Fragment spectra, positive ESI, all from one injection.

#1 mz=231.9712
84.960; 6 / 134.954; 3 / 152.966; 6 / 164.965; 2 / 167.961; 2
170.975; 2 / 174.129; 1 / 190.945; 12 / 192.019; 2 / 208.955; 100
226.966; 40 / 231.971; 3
Reads as inorganic or metal-containing ion. Estimated probability 0.80. RT = 510 s

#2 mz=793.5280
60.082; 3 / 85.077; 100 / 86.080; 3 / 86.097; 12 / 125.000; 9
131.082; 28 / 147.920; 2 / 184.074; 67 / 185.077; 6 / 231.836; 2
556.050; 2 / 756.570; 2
Low-mass fragments fit 86.097 C5H12N+, 85.077 C4H9N2+. RT = 482 s

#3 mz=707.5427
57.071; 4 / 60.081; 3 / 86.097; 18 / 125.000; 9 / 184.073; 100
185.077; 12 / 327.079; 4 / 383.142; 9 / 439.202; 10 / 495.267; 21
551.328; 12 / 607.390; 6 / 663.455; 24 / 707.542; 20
Probably PC 30:0, C38H76NO8P, as [M+H]+. What was isolated is the M+1 isotope of that ion. Estimated probability 0.85. RT = 482 s

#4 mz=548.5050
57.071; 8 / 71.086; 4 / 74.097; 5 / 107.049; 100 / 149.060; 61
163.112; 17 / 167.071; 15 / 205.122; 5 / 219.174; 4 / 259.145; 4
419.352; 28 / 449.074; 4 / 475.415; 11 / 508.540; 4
Likely Irganox 1076, CCCCCCCCCCCCCCCCCCOC(=O)CCc1cc(C(C)(C)C)c(O)c(C(C)(C)C)c1 or a close isomer (C35H62O3, [M+NH4]+). Likely class: Fatty Acyls. Estimated probability 0.81. RT = 499 s.
Ranked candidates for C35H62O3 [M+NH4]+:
Irganox 1076, CCCCCCCCCCCCCCCCCCOC(=O)CCc1cc(C(C)(C)C)c(O)c(C(C)(C)C)c1, p=0.81
other, p=0.19
Fragment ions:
m/z 475.415 C31H55O3+ (C4H11N lost)
m/z 419.352 C27H47O3+ (C8H19N lost)
m/z 219.174 C15H23O+
m/z 205.122 C13H17O2+
m/z 167.071 C9H11O3+
m/z 163.112 C11H15O+
m/z 149.060 C9H9O2+
m/z 107.049 C7H7O+
m/z 71.086 C5H11+
m/z 57.071 C4H9+

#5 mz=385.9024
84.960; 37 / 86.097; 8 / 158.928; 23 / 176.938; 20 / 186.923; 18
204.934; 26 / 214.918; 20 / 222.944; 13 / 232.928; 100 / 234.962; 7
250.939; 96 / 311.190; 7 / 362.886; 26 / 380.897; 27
Reads as inorganic or metal-containing ion. Estimated probability 0.80. RT = 507 s

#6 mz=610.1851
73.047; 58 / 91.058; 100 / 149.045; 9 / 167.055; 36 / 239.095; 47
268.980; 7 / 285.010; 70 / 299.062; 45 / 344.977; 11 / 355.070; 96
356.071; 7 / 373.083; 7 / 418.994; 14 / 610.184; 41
Reads as siloxane background ion. Estimated probability 0.95. RT = 470 s

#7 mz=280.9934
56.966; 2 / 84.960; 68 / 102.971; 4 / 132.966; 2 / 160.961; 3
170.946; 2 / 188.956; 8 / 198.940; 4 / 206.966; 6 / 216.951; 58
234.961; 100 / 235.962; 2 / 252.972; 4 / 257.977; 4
Reads as inorganic or metal-containing ion. Estimated probability 0.80. RT = 506 s

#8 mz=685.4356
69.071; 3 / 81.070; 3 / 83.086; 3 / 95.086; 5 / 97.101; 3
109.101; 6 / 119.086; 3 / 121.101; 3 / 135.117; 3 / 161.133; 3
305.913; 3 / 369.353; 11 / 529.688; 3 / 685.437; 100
[M+Na]+ of C42H63O4P, probably Tris(2,4-di-tert-butylphenyl)phosphate, CC(C)(C)c1ccc(OP(=O)(Oc2ccc(C(C)(C)C)cc2C(C)(C)C)Oc2ccc(C(C)(C)C)cc2C(C)(C)C)c(C(C)(C)C)c1. Likely class: Organic phosphoric acids and derivatives. This ion alone may not settle the call. Estimated probability 0.80. RT = 477 s.
Fragment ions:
m/z 685.437 precursor
m/z 369.353 C27H45+
m/z 161.133 C12H17+
m/z 135.117 C10H15+
m/z 121.101 C9H13+
m/z 119.086 C9H11+
m/z 109.101 C8H13+
m/z 97.101 C7H13+
m/z 95.086 C7H11+
m/z 83.086 C6H11+
m/z 81.070 C6H9+
m/z 69.071 C5H9+

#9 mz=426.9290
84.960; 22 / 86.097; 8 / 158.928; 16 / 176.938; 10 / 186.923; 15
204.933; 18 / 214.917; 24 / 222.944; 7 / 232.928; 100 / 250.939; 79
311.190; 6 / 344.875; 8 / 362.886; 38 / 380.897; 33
Reads as inorganic or metal-containing ion. Estimated probability 0.80. RT = 507 s

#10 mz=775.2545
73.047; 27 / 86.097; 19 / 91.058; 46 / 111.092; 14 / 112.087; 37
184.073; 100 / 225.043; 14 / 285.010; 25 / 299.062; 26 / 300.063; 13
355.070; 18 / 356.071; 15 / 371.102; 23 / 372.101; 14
Low-mass fragments fit 111.092 C6H11N2+, 86.097 C5H12N+. RT = 482 s

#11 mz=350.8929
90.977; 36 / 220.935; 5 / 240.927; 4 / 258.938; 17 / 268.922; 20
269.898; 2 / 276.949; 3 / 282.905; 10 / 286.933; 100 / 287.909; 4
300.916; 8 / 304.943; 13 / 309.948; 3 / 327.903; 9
Reads as inorganic or metal-containing ion. Estimated probability 0.80. RT = 510 s

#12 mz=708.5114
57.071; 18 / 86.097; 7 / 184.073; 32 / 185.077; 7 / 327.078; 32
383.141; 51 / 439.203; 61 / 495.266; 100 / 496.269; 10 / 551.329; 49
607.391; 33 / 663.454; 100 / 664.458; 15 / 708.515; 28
Mass differences fit C2H7N to 663.454. Low-mass fragments fit 86.097 C5H12N+, 57.071 C4H9+. RT = 481 s

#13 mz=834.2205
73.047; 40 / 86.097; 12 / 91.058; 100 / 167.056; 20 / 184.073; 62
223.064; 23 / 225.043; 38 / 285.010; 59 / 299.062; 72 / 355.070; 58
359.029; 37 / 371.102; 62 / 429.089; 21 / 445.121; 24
Reads as siloxane background ion. Estimated probability 0.95. RT = 482 s

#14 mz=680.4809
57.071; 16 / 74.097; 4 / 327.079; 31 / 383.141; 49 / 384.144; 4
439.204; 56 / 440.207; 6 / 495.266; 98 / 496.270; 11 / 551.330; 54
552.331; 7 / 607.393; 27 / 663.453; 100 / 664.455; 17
[M+NH4]+ of C42H63O4P, probably Tris(2,4-di-tert-butylphenyl)phosphate, CC(C)(C)c1ccc(OP(=O)(Oc2ccc(C(C)(C)C)cc2C(C)(C)C)Oc2ccc(C(C)(C)C)cc2C(C)(C)C)c(C(C)(C)C)c1. Likely class: Organic phosphoric acids and derivatives. Estimated probability 0.85. RT = 486 s.
Ranked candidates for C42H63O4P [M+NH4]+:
Tris(2,4-di-tert-butylphenyl)phosphate, CC(C)(C)c1ccc(OP(=O)(Oc2ccc(C(C)(C)C)cc2C(C)(C)C)Oc2ccc(C(C)(C)C)cc2C(C)(C)C)c(C(C)(C)C)c1, p=0.85
other, p=0.15
Fragment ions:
m/z 663.453 C42H64O4P+ (NH3 lost)
m/z 607.393 C38H56O4P+ (C4H11N lost)
m/z 551.330 C34H48O4P+ (C8H19N lost)
m/z 495.266 C30H40O4P+ (C12H27N lost)
m/z 439.204 C26H32O4P+
m/z 383.141 C22H24O4P+
m/z 57.071 C4H9+ from *C(C)(C)C

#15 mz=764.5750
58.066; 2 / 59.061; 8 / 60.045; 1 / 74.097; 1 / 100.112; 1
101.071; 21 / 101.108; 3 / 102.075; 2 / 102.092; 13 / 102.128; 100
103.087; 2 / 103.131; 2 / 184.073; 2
Low-mass fragments fit 102.128 C6H16N+, 101.071 C4H9N2O+, 59.061 C2H7N2+. RT = 478 s

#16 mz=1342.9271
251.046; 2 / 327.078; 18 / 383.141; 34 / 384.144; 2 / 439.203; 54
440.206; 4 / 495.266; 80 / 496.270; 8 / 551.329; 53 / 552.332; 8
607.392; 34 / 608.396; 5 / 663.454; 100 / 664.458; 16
The ion is C84H130NO8P2+. This ion alone may not settle the call. Much of the strong signal is not assigned to this ion. RT = 479 s

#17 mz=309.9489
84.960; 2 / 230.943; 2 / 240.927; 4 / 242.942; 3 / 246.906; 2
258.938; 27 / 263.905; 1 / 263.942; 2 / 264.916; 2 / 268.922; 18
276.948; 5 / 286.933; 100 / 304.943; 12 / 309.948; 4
Reads as inorganic or metal-containing ion. Estimated probability 0.80. RT = 509 s

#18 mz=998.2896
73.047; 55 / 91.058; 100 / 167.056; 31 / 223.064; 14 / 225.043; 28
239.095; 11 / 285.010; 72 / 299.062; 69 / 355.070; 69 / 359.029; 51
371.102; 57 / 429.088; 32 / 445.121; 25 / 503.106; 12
Reads as siloxane background ion. Estimated probability 0.95. RT = 489 s

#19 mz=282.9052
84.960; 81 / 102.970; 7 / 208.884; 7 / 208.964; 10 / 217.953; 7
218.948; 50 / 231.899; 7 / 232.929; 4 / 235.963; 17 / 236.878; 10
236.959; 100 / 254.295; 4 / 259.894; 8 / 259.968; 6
Reads as inorganic or metal-containing ion. Estimated probability 0.80. RT = 510 s

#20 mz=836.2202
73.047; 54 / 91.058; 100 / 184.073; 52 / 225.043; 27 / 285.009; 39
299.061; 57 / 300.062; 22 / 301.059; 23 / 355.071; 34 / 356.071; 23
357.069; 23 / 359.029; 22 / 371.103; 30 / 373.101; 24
Unknown. RT = 480 s

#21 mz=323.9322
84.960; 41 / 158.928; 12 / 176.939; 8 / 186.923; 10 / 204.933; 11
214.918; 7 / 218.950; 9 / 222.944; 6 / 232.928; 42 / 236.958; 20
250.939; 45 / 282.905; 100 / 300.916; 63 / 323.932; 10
Reads as inorganic or metal-containing ion. Estimated probability 0.80. RT = 507 s

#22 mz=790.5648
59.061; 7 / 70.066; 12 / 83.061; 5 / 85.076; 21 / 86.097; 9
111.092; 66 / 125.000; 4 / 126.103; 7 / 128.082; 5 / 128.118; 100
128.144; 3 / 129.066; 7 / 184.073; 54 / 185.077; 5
Low-mass fragments fit 111.092 C6H11N2+, 86.097 C5H12N+, 85.076 C4H9N2+, 83.061 C4H7N2+, 70.066 C4H8N+, 59.061 C2H7N2+. RT = 479 s

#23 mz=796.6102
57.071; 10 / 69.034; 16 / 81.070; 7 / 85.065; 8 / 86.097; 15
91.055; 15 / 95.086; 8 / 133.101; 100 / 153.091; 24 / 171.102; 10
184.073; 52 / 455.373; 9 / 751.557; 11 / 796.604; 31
Mass differences fit C2H7N to 751.557. Low-mass fragments fit 133.101 C10H13+, 95.086 C7H11+, 91.055 C7H7+, 86.097 C5H12N+, 81.070 C6H9+, 57.071 C4H9+. Often a marker: 91.055 (benzyl or tropylium); isomers are possible. RT = 488 s

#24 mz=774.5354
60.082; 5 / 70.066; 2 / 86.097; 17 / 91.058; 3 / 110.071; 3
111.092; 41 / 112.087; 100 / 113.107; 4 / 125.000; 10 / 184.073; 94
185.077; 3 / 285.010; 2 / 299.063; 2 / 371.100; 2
Low-mass fragments fit 111.092 C6H11N2+, 86.097 C5H12N+, 60.082 C3H10N+. RT = 479 s

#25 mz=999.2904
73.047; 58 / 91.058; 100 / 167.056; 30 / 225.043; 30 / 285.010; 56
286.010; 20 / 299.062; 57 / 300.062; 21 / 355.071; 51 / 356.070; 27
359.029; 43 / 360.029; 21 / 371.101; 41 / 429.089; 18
Reads as siloxane background ion. Estimated probability 0.95. RT = 486 s

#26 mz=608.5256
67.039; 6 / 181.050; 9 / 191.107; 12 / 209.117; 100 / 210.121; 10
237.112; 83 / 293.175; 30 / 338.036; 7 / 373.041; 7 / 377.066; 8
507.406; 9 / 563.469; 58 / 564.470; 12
Ion formula probably C37H70NO5+. Estimated probability 0.59. RT = 474 s.
Fragment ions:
m/z 563.469 C35H63O5+ (C2H7N lost)
m/z 507.406 C31H55O5+ (C6H15N lost)
m/z 293.175 C17H25O4+
m/z 237.112 C13H17O4+
m/z 209.117 C12H17O3+
m/z 191.107 C12H15O2+
m/z 181.050 C9H9O4+

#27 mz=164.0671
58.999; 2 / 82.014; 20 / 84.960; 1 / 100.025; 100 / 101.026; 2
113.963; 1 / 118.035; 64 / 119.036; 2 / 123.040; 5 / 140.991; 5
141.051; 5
Likely magnesium adduct ion: MgC6H10N3O+. Estimated probability 0.56. RT = 511 s

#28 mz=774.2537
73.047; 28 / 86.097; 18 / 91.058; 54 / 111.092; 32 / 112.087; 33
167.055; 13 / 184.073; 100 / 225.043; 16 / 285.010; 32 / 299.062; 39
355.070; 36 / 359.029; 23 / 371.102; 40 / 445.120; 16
Reads as siloxane background ion. Estimated probability 0.95. RT = 481 s

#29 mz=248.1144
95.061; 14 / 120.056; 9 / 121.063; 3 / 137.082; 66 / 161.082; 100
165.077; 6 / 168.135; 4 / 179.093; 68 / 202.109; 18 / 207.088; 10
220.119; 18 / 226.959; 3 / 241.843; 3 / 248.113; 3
Ion formula probably C11H14N5O2+. Estimated probability 0.61. RT = 496 s.
Fragment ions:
m/z 248.113 precursor
m/z 220.119 C10H14N5O+ (CO lost)
m/z 207.088 C9H11N4O2+ (C2H3N lost)
m/z 202.109 C10H12N5+ (CH2O2 lost)
m/z 179.093 C8H11N4O+ (C3H3NO lost)
m/z 165.077 C7H9N4O+ (C4H5NO lost)
m/z 161.082 C8H9N4+ (C3H5NO2 lost)
m/z 137.082 C6H9N4+ (C5H5NO2 lost)
m/z 120.056 C6H6N3+ (C5H8N2O2 lost)
m/z 95.061 C5H7N2+ (C6H7N3O2 lost)

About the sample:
Run type: pooled QC
Method: positive mode LC-MS, Q Exactive
Project: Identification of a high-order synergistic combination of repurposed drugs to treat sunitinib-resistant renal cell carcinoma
Tags: cancer cells
MassIVE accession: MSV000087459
